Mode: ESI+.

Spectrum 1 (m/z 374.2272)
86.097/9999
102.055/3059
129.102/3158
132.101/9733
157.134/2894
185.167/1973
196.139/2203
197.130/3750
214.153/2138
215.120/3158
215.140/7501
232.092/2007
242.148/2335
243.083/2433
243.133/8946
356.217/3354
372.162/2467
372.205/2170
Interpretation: Candidate ion formulas, none certain: C17H32N3O6+ 0.21. Neutral losses: H2O to 356.217. By mass alone: 102.055 C4H8NO2+, 86.097 C5H12N+. tR 2.2 min.

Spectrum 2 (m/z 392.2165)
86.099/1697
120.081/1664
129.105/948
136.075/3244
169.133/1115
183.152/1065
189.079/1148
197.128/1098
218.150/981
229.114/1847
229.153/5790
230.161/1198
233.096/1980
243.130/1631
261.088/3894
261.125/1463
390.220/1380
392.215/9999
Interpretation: By mass alone: 120.081 C8H10N+. tR 2.2 min.

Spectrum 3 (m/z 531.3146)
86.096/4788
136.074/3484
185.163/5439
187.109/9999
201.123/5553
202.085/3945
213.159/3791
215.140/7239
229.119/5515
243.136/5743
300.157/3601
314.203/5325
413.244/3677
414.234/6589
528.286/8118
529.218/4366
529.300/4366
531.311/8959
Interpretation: By mass alone: 86.096 C5H12N+. tR 2.2 min.

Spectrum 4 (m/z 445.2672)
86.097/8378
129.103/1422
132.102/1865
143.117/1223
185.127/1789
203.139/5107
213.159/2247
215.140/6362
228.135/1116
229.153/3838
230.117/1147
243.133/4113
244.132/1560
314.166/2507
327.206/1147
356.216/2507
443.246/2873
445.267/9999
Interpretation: Tentative composition C20H37N4O7+. A better scan would help confirm this. (p = 0.60). tR 2.3 min.
Peak assignments: 445.267 precursor | 356.216 C17H30N3O5+ loss of C3H7NO2 | 327.206 C15H27N4O4+ loss of C5H10O3 | 243.133 C11H19N2O4+ | 230.117 C14H16NO2+ | 229.153 C11H21N2O3+ | 228.135 C10H18N3O3+ | 215.140 C10H19N2O3+ | 213.159 C11H21N2O2+ | 203.139 C9H19N2O3+ | 143.117 C7H15N2O+ | 132.102 C6H14NO2+ | 129.103 C6H13N2O+ | 86.097 C5H12N+

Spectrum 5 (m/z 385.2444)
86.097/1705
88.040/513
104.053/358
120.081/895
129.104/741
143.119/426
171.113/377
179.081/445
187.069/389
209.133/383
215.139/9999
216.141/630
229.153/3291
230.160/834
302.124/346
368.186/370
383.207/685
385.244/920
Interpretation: C18H33N4O5+; most likely C18H32N4O5 as [M+H]+. No structure assigned. (p = 0.86). tR 2.3 min.
Peak assignments: 385.244 precursor | 215.139 C10H19N2O3+ loss of C8H14N2O2 | 179.081 C9H11N2O2+ | 143.119 C7H15N2O+ | 129.104 C6H13N2O+ | 120.081 C8H10N+ | 88.040 C3H6NO2+ | 86.097 C5H12N+

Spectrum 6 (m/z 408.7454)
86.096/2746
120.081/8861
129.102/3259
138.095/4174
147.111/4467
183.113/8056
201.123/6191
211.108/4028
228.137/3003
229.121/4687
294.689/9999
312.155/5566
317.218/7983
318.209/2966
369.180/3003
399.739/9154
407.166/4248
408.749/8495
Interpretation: By mass alone: 120.081 C8H10N+, 86.096 C5H12N+. tR 2.3 min.

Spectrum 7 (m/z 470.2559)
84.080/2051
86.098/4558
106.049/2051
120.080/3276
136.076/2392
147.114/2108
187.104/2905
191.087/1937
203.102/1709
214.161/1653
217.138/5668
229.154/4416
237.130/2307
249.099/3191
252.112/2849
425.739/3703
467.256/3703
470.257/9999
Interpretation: By mass alone: 84.080 C5H10N+. tR 2.3 min.

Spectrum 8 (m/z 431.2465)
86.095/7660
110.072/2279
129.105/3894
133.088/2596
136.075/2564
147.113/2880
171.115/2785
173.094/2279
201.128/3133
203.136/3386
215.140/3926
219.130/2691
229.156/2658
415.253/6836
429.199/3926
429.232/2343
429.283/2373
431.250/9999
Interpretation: By mass alone: 86.095 C5H12N+. tR 2.3 min.

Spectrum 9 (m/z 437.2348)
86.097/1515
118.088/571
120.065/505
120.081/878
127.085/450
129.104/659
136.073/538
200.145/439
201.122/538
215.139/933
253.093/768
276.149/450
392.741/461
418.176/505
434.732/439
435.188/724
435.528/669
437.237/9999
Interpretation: By mass alone: 129.104 C6H13N2O+, 120.081 C8H10N+, 120.065 C4H10NO3+, 118.088 C5H12NO2+, 86.097 C5H12N+. tR 2.3 min.

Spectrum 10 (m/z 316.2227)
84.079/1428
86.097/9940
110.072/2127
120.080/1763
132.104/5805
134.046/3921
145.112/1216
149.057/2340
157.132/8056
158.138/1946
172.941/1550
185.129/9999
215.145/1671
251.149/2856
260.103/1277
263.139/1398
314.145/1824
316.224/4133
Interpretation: Tentative composition C15H30N3O4+. tR 2.3 min.

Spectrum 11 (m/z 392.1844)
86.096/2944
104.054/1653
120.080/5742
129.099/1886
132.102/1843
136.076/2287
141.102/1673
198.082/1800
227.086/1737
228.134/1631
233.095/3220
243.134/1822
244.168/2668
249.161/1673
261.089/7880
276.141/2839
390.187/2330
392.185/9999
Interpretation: By mass alone: 86.096 C5H12N+. tR 2.3 min.

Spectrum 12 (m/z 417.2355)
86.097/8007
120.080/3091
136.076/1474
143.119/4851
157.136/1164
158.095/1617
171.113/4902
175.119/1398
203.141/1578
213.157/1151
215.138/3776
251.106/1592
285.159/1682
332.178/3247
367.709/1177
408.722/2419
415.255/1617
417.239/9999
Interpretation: By mass alone: 143.119 C7H15N2O+, 86.097 C5H12N+. tR 2.3 min.

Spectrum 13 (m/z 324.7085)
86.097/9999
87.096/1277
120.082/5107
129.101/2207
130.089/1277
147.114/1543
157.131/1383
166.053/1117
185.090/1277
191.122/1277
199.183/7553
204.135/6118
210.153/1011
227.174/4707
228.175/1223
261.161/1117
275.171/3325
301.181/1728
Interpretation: By mass alone: 120.082 C8H10N+, 86.097 C5H12N+. tR 2.4 min.

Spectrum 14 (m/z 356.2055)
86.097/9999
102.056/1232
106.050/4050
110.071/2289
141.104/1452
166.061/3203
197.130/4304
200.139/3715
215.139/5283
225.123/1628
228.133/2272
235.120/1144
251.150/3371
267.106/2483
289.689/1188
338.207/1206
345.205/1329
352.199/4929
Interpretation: By mass alone: 141.104 C7H13N2O+, 106.050 C3H8NO3+, 102.056 C4H8NO2+, 86.097 C5H12N+. tR 2.4 min.

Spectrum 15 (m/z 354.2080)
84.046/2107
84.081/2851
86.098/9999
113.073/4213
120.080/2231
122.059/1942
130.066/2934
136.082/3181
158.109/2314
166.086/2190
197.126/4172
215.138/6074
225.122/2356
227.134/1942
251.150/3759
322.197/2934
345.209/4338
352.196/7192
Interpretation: By mass alone: 130.066 C9H8N+, 86.098 C5H12N+, 84.081 C5H10N+. tR 2.4 min.

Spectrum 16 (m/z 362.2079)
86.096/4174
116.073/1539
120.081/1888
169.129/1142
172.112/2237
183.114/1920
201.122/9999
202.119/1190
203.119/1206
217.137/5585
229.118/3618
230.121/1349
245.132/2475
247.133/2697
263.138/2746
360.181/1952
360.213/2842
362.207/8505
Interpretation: Tentative composition C19H28N3O4+. This spectrum alone may not be enough to confirm it. (p = 0.71). tR 2.4 min.
Peak assignments: 362.207 precursor | 263.138 C14H19N2O3+ loss of C5H9NO | 247.133 C15H19O3+ loss of C4H9N3O | 229.118 C10H17N2O4+ loss of C9H11N | 203.119 C12H15N2O+ loss of C7H13NO3 | 202.119 C8H16N3O3+ loss of C11H12O | 201.122 C9H17N2O3+ loss of C10H11NO | 183.114 C9H15N2O2+ loss of C10H13NO2 | 172.112 C12H14N+ loss of C7H14N2O4 | 120.081 C8H10N+ | 86.096 C5H12N+
Ranked candidates for C19H27N3O4 [M+H]+: Val-Phe-Pro, CC(C)C(N)C(=O)NC(Cc1ccccc1)C(=O)N1CCCC1C(=O)O, p=35% | not listed, p=65%

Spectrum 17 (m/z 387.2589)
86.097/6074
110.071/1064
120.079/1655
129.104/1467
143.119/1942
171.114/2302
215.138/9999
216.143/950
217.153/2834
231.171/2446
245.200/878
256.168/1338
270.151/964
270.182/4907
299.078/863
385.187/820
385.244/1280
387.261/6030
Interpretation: C18H35N4O5+; most likely C18H34N4O5 as [M+H]+. No structure assigned. (p = 0.89). tR 2.4 min.
Peak assignments: 387.261 precursor | 270.182 C13H24N3O3+ loss of C5H11NO2 | 245.200 C16H25N2+ loss of C2H10N2O5 | 231.171 C11H23N2O3+ loss of C7H12N2O2 | 217.153 C10H21N2O3+ loss of C8H14N2O2 | 215.138 C10H19N2O3+ loss of C8H16N2O2 | 171.114 C8H15N2O2+ | 143.119 C7H15N2O+ | 110.071 C5H8N3+ | 86.097 C5H12N+

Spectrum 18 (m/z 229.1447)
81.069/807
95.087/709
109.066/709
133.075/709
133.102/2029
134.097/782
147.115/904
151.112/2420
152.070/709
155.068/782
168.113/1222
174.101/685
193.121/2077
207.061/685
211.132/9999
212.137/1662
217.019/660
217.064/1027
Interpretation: Tentative composition C12H21O4+. (p = 0.83). tR 2.4 min.
Peak assignments: 211.132 C12H19O3+ loss of H2O | 193.121 C12H17O2+ loss of 2 H2O | 151.112 C10H15O+ loss of C2H6O3 | 133.102 C10H13+ loss of C2H8O4 | 109.066 C7H9O+ loss of C5H12O3 | 95.087 C7H11+ loss of C5H10O4 | 81.069 C6H9+ loss of C6H12O4

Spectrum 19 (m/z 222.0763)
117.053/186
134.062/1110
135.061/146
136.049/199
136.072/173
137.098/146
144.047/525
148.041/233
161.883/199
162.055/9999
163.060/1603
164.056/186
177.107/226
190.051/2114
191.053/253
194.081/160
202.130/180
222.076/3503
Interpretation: C11H12NO4+; most likely C11H11NO4 as [M+H]+. No structure assigned. A better scan would help confirm this. (p = 0.86). tR 2.5 min.
Peak assignments: 222.076 precursor | 190.051 C10H8NO3+ loss of CH4O | 162.055 C9H8NO2+ loss of C2H4O2 | 134.062 C8H8NO+ loss of C3H4O3
Ranked candidates for C11H11NO4 [M+H]+: Methyl 5-hydroxyoxindole-3-acetate, COC(=O)CC1C(=O)Nc2ccc(O)cc21, p=10% | not listed, p=90%

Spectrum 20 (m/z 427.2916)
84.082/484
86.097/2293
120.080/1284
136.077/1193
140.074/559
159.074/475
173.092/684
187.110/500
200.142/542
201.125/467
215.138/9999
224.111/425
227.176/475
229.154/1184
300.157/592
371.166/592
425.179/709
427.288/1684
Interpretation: Tentative composition C21H39N4O5+. (p = 0.50). tR 2.5 min.
Peak assignments: 427.288 precursor | 300.157 C13H22N3O5+ loss of C8H17N | 229.154 C11H21N2O3+ loss of C10H18N2O2 | 227.176 C12H23N2O2+ | 215.138 C10H19N2O3+ | 201.125 C9H17N2O3+ | 200.142 C14H18N+ | 173.092 C7H13N2O3+ | 120.080 C8H10N+ | 86.097 C5H12N+
Ranked candidates for C21H38N4O5 [M+H]+: CC(C)CC(NC(=O)C(N)C(C)C)C(=O)N1CCCC1C(=O)NC(C(=O)O)C(C)C, p=16% | not listed, p=84%

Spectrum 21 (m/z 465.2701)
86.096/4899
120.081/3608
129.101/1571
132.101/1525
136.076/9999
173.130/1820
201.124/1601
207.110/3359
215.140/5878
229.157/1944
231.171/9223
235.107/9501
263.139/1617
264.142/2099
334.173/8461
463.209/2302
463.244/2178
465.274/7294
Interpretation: C23H37N4O6+; most likely C23H36N4O6 as [M+H]+. No structure assigned. A better scan would help confirm this. (p = 0.92). tR 2.6 min.
Peak assignments: 465.274 precursor | 263.139 C14H19N2O3+ | 235.107 C12H15N2O3+ | 231.171 C11H23N2O3+ | 229.157 C11H21N2O3+ | 215.140 C10H19N2O3+ | 201.124 C9H17N2O3+ | 173.130 C8H17N2O2+ | 136.076 C8H10NO+ | 129.101 C6H13N2O+ | 120.081 C8H10N+ | 86.096 C5H12N+

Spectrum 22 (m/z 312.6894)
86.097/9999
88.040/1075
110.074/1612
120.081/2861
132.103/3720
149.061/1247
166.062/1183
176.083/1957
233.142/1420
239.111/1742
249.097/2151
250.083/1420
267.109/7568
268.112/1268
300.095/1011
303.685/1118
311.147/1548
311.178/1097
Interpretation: By mass alone: 88.040 C3H6NO2+, 86.097 C5H12N+. tR 2.6 min.

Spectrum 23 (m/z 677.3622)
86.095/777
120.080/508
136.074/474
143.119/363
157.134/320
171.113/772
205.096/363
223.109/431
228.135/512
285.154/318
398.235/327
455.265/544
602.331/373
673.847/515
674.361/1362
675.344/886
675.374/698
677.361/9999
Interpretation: Neutral losses: C2H5NO2 to 602.331. By mass alone: 143.119 C7H15N2O+. tR 2.6 min.

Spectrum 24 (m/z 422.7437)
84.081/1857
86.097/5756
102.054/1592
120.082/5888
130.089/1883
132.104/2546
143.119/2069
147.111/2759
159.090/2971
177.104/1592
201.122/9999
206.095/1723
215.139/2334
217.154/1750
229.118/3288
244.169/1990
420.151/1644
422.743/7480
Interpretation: By mass alone: 120.082 C8H10N+, 102.054 C4H8NO2+, 86.097 C5H12N+, 84.081 C5H10N+. tR 2.7 min.

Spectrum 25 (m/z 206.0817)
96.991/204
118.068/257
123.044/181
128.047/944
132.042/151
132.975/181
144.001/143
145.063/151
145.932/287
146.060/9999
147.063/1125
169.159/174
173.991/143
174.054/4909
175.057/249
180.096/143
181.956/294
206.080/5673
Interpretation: C11H12NO3+; most likely C11H11NO3 as [M+H]+. No structure assigned. A better scan would help confirm this. (p = 0.74). tR 2.9 min.
Peak assignments: 206.080 precursor | 174.054 C10H8NO2+ loss of CH4O | 146.060 C9H8NO+ loss of C2H4O2
Ranked candidates for C11H11NO3 [M+H]+: Methyl oxindole-3-acetate, COC(=O)CC1C(=O)Nc2ccccc21, p=29% | not listed, p=71%

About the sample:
Source: Mus musculus
Instrument: Bruker impact HD (Q-TOF)
Preparation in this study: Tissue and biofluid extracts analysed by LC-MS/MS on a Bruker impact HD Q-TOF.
Treatment: poly(I:C) (maternal immune stimulation)
Time: embryonic day 17.5
Title: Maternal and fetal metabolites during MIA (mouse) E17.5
Tags: Microbiome, pregnancy, fetomaternal
MassIVE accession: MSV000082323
